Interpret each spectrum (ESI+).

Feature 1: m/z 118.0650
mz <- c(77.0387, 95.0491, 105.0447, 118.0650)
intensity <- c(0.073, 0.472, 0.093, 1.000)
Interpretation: Ion formula probably C8H8N+. Retention 5.4 min.

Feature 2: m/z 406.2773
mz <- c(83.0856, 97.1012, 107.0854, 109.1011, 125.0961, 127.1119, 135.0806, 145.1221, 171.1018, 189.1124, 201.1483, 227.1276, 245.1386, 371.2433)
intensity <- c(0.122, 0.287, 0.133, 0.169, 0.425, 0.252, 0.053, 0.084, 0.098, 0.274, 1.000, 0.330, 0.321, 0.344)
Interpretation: Ion formula probably C20H40NO7+. Retention 5.4 min.
Peaks:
  83.0856 C6H11+
  97.1012 C7H13+
  107.0854 C8H11+
  109.1011 C8H13+
  127.1119 C8H15O+
  145.1221 C8H17O2+
  171.1018 C9H15O3+
  189.1124 C9H17O4+
  201.1483 C11H21O3+
  245.1386 C12H21O5+
  371.2433 C20H35O6+ loss of H2O + NH3

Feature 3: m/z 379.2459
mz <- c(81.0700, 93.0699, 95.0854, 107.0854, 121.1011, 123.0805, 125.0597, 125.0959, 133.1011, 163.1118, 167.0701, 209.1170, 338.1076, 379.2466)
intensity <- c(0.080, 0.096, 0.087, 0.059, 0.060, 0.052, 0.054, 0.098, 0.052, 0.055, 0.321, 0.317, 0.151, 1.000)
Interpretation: Small ions: 163.1118 C11H15O+, 133.1011 C10H13+, 125.0597 C7H9O2+, 123.0805 C8H11O+, 121.1011 C9H13+, 107.0854 C8H11+, 95.0854 C7H11+, 93.0699 C7H9+, 81.0700 C6H9+. Retention 5.4 min.

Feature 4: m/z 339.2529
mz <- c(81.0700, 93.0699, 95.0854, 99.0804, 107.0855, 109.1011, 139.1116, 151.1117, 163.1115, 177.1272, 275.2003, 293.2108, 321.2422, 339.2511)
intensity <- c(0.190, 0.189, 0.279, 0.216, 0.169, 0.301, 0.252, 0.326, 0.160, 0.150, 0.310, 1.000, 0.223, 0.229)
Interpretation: A weak lead: FA 18:3;O2 ethyl ester, C20H34O4, [M+H]+. Estimated probability 0.51. Retention 5.5 min.
Peaks:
  81.0700 C6H9+
  93.0699 C7H9+
  95.0854 C7H11+
  99.0804 C6H11O+
  107.0855 C8H11+
  109.1011 C8H13+
  139.1116 C9H15O+
  151.1117 C10H15O+
  163.1115 C11H15O+
  177.1272 C12H17O+
  275.2003 C18H27O2+ loss of C2H8O2
  293.2108 C18H29O3+ loss of C2H6O
  321.2422 C20H33O3+ loss of H2O
  339.2511 C20H35O4+ (precursor)

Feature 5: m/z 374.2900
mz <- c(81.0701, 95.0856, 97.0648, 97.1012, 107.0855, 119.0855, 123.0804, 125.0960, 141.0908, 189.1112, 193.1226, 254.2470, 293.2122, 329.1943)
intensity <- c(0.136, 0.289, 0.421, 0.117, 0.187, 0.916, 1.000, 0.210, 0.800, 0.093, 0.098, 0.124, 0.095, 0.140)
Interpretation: Ion formula probably C20H40NO5+. This scan alone may not settle the call. Estimated probability 0.68. Retention 5.4 min.
Peaks:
  81.0701 C6H9+
  95.0856 C7H11+
  97.0648 C6H9O+
  97.1012 C7H13+
  107.0855 C8H11+
  119.0855 C9H11+
  123.0804 C8H11O+
  141.0908 C8H13O2+
  189.1112 C9H17O4+
  193.1226 C12H17O2+
  254.2470 C16H32NO+

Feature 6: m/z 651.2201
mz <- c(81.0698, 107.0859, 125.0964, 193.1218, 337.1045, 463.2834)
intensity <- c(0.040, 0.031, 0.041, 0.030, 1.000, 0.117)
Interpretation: Ion formula probably C36H36NaO10+. Estimated probability 0.72. Retention 5.4 min.
Peaks:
  337.1045 C18H18NaO5+

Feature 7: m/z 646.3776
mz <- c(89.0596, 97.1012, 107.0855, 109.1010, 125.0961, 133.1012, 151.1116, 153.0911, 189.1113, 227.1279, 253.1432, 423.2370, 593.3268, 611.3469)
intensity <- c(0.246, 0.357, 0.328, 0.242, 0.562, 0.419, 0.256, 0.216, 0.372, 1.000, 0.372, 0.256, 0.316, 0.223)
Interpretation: Small ions: 151.1116 C10H15O+, 133.1012 C10H13+, 109.1010 C8H13+, 107.0855 C8H11+, 97.1012 C7H13+, 89.0596 C4H9O2+. Often a marker: 89.0596 (polyethylene glycol unit); isomers are possible. Candidate ion formulas, none certain: C32H56NO12+ (90% of fragment height); C36H56NO7S+ (92% of fragment height). Retention 5.5 min.

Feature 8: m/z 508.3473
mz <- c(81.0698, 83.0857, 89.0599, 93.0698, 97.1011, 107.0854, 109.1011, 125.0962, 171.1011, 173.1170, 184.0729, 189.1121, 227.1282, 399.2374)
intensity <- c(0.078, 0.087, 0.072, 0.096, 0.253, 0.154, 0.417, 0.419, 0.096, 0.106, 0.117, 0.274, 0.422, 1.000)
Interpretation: Ion formula probably C25H50NO9+. Estimated probability 0.62. Retention 5.5 min.
Peaks:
  81.0698 C6H9+
  83.0857 C6H11+
  89.0599 C4H9O2+
  93.0698 C7H9+
  97.1011 C7H13+
  107.0854 C8H11+
  109.1011 C8H13+
  171.1011 C9H15O3+
  173.1170 C9H17O3+
  184.0729 C9H12O4+•
  189.1121 C9H17O4+
  227.1282 C12H19O4+

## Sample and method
Study organism: Homo sapiens
Instrument: Q Exactive
Material: surface swab
Extract: ethanol
Setting: house
Study: Homechem LCMS data
Repository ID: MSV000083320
